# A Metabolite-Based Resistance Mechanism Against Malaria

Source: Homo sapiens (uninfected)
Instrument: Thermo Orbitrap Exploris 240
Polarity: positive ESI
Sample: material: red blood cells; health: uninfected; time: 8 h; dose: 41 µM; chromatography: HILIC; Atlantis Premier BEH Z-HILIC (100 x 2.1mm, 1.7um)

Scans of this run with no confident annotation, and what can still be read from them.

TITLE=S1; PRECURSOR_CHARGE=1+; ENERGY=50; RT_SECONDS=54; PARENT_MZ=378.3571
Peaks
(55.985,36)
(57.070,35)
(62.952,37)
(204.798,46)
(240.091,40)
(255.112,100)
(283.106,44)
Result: The ion is C21H48NO4+. A better scan would help confirm this. Some main peaks are unassigned, so the spectrum may be mixed. The spectrum may be mixed.

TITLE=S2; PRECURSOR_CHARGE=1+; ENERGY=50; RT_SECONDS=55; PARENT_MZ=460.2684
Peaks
(85.028,9) C4H5O2+
(87.921,7)
(89.060,13)
(107.086,18) C8H11+
(108.124,7)
(119.085,100) C9H11+
(135.080,16) C9H11O+
(138.146,8)
(386.755,9)
Result: Ion formula probably C26H38NO6+. A better scan would help confirm this.

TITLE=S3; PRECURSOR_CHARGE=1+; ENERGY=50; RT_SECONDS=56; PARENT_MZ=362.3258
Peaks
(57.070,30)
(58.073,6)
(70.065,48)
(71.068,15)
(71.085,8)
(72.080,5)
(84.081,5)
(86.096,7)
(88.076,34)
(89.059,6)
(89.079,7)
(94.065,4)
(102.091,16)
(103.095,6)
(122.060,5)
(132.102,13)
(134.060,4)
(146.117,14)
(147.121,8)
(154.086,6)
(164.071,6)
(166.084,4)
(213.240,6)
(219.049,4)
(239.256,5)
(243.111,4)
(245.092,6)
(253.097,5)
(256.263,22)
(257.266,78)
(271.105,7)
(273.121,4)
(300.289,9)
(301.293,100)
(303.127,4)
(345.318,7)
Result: Likely formula C20H44NO4 ([M]+, ion C20H44NO4+).

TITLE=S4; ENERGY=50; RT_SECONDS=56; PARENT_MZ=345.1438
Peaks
(85.029,78) C4H5O2+
(86.032,39)
(89.060,100)
(90.063,33)
(133.086,30)
(238.192,25)
(257.267,29)
(267.113,30) C16H15N2O2+ (loss of C2H6O3)
(267.160,24)
(345.143,25) C18H21N2O5+ (precursor)
Result: Ion formula probably C18H21N2O5+. A better scan would help confirm this.

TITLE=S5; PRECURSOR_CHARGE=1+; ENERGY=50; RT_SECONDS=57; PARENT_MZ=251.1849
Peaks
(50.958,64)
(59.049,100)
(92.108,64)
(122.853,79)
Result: Ion formula probably C12H27O5+. Some main peaks are unassigned, so the spectrum may be mixed.

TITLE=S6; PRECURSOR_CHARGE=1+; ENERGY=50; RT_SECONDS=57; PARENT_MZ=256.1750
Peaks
(58.894,14)
(75.992,15)
(89.060,100) C4H9O2+
(119.859,14)
(133.086,34) C6H13O3+
(164.072,35)
(224.093,18)
Result: Tentatively pentaethylene glycol, OCCOCCOCCOCCOCCO (C10H22O6, [M+NH4]+). A better scan would help confirm this.
Structure candidates for C10H22O6 [M+NH4]+, most likely first: pentaethylene glycol, OCCOCCOCCOCCOCCO, p=0.55; other, p=0.45

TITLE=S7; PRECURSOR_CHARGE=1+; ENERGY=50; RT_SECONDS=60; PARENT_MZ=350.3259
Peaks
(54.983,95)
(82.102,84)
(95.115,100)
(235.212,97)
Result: The ion is C19H44NO4+. A better scan would help confirm this. Some main peaks are unassigned, so the spectrum may be mixed.

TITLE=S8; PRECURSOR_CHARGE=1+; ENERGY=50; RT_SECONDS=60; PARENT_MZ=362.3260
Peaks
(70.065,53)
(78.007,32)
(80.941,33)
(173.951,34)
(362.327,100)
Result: The ion is C20H44NO4+. A better scan would help confirm this.

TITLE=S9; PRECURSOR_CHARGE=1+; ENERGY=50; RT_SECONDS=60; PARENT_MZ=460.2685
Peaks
(93.895,14)
(107.085,25) C8H11+
(119.085,100) C9H11+
(135.081,37) C9H11O+
(207.130,15)
(241.184,14)
Result: Ion formula probably C26H38NO6+. A better scan would help confirm this.

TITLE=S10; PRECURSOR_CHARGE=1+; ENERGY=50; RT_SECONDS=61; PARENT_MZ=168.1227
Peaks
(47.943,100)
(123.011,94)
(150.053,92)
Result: Ion formula probably C6H18NO4+. A better scan would help confirm this. Some main peaks are unassigned, so the spectrum may be mixed.

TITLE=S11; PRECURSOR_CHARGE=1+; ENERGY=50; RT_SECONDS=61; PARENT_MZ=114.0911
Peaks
(60.044,32) C2H6NO+ (loss of C4H6)
(70.065,100) C4H8N+ (loss of C2H4O)
(72.081,10) C4H10N+ (loss of C2H2O)
(98.096,8)
Result: Likely formula C6H11NO ([M+H]+, ion C6H12NO+).
Structure candidates for C6H11NO [M+H]+, most likely first: 2,4,5-trimethyl-2,5-dihydro-1,3-oxazole, CC1=NC(C)OC1C, p=0.19; other, p=0.81

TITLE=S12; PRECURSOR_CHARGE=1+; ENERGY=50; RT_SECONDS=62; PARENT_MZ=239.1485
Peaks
(89.060,100) C4H9O2+
(130.086,5)
(133.086,22) C6H13O3+
(159.833,5)
Result: Tentatively pentaethylene glycol, OCCOCCOCCOCCOCCO (C10H22O6, [M+H]+).
Structure candidates for C10H22O6 [M+H]+, most likely first: pentaethylene glycol, OCCOCCOCCOCCOCCO, p=0.59; other, p=0.41

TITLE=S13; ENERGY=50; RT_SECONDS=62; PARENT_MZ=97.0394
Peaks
(69.045,21) C3H5N2+ (loss of CO)
(70.065,11)
(97.040,100) C4H5N2O+ (precursor)
Result: Likely formula C4H4N2O ([M+H]+, ion C4H5N2O+). The spectrum may be mixed.
Structure candidates for C4H4N2O [M+H]+, most likely first: 1H-imidazole-5-carbaldehyde, O=Cc1cnc[nH]1, p=0.10; Pyrimidone, Oc1ncccn1, p=0.09; other, p=0.81

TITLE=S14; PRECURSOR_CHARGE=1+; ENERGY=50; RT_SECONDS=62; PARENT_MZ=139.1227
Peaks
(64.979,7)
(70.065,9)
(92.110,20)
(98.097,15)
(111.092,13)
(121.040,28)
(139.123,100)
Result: The ion is C8H15N2+.

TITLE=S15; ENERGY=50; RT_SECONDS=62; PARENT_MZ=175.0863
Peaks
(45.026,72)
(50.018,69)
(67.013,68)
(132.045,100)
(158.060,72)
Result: Likely formula C10H10N2O ([M+H]+, ion C10H11N2O+). Some main peaks are unassigned, so the spectrum may be mixed.
